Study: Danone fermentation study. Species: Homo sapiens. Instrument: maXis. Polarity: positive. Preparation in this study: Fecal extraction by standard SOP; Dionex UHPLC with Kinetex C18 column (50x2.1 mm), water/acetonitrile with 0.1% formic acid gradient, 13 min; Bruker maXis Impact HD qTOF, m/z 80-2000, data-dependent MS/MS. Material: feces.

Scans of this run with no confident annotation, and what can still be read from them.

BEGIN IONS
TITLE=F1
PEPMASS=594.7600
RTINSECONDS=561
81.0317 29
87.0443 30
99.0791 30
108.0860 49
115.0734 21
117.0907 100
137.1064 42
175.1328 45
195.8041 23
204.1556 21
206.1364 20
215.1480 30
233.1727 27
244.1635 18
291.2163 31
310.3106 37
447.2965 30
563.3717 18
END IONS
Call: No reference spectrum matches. No formula scored well. By mass alone: 117.0907 C6H13O2+, 87.0443 C4H7O2+.

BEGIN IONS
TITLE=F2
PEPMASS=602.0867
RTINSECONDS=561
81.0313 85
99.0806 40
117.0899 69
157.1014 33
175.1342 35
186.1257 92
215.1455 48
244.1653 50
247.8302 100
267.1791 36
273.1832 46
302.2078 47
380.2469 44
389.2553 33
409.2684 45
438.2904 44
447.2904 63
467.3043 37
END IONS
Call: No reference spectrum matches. No formula scored well. By mass alone: 157.1014 C12H13+, 99.0806 C6H11O+.

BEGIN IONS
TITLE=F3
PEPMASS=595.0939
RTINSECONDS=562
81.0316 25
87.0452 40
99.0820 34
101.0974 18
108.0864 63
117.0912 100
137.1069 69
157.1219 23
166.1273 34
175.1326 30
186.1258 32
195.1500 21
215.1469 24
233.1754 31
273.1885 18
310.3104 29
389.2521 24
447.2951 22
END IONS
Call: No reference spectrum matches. No formula scored well. By mass alone: 157.1219 C9H17O2+, 137.1069 C8H13N2+, 117.0912 C6H13O2+.

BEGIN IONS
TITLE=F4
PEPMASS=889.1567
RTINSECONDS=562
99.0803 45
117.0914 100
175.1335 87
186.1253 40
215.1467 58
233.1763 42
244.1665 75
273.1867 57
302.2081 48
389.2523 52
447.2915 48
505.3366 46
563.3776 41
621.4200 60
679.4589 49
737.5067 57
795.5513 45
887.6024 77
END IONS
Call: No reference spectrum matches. No formula scored well. By mass alone: 117.0914 C6H13O2+, 99.0803 C6H11O+.

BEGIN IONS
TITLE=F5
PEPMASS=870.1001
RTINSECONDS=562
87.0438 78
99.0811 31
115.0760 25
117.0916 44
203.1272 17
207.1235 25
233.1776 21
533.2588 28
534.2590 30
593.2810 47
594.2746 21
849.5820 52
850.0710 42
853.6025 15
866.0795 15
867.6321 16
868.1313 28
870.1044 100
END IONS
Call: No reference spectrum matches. No formula scored well. By mass alone: 87.0438 C4H7O2+.

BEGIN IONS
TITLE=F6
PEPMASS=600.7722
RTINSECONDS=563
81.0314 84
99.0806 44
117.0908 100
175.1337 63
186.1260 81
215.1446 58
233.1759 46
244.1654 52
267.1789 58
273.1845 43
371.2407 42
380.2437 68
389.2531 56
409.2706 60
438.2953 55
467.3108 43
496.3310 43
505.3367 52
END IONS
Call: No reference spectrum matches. No formula scored well. By mass alone: 117.0908 C6H13O2+, 99.0806 C6H11O+.

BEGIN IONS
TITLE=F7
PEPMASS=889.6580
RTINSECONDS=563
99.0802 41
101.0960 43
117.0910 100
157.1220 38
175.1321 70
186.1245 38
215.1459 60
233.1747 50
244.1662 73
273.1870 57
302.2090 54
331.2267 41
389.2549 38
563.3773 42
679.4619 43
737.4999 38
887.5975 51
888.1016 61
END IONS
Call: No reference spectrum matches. No formula scored well. By mass alone: 157.1220 C9H17O2+, 117.0910 C6H13O2+, 101.0960 C6H13O+, 99.0802 C6H11O+.

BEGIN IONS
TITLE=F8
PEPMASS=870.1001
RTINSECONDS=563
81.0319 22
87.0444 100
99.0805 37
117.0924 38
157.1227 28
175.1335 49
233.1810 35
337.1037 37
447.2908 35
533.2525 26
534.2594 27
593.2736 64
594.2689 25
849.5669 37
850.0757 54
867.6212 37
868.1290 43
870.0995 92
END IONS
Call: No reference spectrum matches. No formula scored well. By mass alone: 157.1227 C9H17O2+, 99.0805 C6H11O+, 87.0444 C4H7O2+.

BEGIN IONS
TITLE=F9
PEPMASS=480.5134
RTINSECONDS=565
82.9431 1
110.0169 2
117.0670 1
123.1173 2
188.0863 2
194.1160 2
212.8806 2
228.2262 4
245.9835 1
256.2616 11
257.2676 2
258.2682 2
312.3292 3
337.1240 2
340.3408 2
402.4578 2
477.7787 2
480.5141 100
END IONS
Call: Ion formula probably C32H66NO+.

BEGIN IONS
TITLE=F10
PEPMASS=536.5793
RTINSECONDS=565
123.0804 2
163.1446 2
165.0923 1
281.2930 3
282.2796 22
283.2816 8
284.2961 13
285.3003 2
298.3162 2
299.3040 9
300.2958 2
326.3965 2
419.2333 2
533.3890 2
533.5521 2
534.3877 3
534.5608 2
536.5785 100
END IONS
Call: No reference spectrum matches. No formula scored well. By mass alone: 163.1446 C7H19N2O2+, 123.0804 C8H11O+.

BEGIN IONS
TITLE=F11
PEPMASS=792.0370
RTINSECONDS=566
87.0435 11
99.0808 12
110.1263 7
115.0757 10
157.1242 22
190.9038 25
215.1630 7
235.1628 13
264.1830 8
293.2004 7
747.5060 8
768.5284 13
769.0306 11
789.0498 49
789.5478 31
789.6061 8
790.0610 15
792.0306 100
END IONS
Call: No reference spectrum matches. No formula scored well. By mass alone: 115.0757 C6H11O2+, 99.0808 C6H11O+, 87.0435 C4H7O2+.

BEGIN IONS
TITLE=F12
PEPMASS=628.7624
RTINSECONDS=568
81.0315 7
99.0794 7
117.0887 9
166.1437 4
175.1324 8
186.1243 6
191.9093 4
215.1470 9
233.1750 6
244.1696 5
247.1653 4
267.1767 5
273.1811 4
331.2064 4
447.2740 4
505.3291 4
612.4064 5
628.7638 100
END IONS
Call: Reads as inorganic or metal-containing ion. A better scan would help confirm this. (p = 0.78)

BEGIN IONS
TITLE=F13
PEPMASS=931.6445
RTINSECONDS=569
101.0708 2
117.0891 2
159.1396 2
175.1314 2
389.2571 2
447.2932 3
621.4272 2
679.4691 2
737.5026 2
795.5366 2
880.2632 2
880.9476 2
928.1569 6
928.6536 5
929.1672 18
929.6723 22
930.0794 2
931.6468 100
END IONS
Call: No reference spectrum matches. No formula scored well. By mass alone: 101.0708 C4H9N2O+.

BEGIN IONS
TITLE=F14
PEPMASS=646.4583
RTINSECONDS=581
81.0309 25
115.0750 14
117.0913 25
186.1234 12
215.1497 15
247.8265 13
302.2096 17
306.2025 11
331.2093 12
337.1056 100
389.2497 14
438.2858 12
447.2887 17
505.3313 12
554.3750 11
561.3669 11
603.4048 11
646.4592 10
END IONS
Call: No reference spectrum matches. No formula scored well. By mass alone: 117.0913 C6H13O2+, 115.0750 C6H11O2+.

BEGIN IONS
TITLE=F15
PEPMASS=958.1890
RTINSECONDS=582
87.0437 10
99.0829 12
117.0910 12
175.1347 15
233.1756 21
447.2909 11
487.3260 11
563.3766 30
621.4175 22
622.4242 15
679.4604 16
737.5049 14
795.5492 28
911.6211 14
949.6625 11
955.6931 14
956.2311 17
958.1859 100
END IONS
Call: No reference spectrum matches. No formula scored well. By mass alone: 117.0910 C6H13O2+, 87.0437 C4H7O2+.

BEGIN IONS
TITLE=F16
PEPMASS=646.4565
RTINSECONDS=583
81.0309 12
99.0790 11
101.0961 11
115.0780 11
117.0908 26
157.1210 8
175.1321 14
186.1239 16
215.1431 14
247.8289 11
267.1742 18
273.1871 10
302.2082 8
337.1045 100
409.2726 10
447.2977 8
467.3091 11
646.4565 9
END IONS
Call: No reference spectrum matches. No formula scored well. By mass alone: 117.0908 C6H13O2+, 101.0961 C6H13O+.

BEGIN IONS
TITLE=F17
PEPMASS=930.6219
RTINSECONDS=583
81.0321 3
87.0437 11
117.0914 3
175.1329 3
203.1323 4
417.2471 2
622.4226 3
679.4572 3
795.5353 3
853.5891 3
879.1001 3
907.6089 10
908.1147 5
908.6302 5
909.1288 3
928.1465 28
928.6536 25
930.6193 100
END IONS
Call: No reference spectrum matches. No formula scored well. By mass alone: 117.0914 C6H13O2+, 87.0437 C4H7O2+.

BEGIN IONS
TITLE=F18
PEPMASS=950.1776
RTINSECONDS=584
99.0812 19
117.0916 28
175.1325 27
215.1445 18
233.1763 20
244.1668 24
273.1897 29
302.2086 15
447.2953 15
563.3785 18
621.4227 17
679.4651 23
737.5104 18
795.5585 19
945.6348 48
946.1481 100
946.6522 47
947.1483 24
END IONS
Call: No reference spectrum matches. No formula scored well.

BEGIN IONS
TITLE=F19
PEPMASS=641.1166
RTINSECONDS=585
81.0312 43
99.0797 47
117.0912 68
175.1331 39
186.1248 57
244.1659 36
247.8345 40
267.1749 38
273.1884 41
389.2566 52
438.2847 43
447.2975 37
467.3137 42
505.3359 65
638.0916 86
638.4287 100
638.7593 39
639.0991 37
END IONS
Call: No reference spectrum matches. No formula scored well. By mass alone: 117.0912 C6H13O2+.

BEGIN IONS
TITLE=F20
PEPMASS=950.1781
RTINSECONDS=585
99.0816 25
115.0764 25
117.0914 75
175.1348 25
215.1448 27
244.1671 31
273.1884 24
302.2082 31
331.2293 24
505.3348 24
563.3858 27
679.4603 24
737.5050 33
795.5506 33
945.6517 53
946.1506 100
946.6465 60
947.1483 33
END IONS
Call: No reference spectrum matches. No formula scored well. By mass alone: 117.0914 C6H13O2+.

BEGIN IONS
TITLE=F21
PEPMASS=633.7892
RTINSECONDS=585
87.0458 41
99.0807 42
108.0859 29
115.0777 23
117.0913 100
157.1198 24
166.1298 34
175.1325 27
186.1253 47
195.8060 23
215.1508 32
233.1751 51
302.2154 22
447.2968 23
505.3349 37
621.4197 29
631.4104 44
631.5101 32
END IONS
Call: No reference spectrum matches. No formula scored well. By mass alone: 117.0913 C6H13O2+, 99.0807 C6H11O+.

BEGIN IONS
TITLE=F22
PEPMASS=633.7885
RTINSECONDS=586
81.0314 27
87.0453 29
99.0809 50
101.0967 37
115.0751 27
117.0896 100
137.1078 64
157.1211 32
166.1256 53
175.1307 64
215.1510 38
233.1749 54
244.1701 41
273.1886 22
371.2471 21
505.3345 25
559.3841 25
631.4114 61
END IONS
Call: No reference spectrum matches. No formula scored well. By mass alone: 137.1078 C8H13N2+, 115.0751 C6H11O2+, 99.0809 C6H11O+.

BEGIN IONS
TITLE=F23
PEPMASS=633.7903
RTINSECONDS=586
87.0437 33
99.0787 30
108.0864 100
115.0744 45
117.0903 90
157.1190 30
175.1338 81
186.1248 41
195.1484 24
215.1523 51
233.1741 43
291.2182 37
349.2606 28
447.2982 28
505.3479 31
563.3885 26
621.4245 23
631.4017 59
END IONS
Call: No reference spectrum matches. No formula scored well. By mass alone: 87.0437 C4H7O2+.

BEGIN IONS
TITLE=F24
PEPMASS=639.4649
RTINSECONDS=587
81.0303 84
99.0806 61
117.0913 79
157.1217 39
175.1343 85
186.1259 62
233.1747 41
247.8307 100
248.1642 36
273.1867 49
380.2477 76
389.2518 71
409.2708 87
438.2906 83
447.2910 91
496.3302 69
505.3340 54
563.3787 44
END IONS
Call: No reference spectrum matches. No formula scored well. By mass alone: 117.0913 C6H13O2+, 99.0806 C6H11O+.

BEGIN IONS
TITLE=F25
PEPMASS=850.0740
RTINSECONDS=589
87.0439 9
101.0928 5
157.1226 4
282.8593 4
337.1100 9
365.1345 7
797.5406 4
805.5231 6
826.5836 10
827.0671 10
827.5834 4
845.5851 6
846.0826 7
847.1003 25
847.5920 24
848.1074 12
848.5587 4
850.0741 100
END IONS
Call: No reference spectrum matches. No formula scored well. By mass alone: 157.1226 C9H17O2+, 87.0439 C4H7O2+.
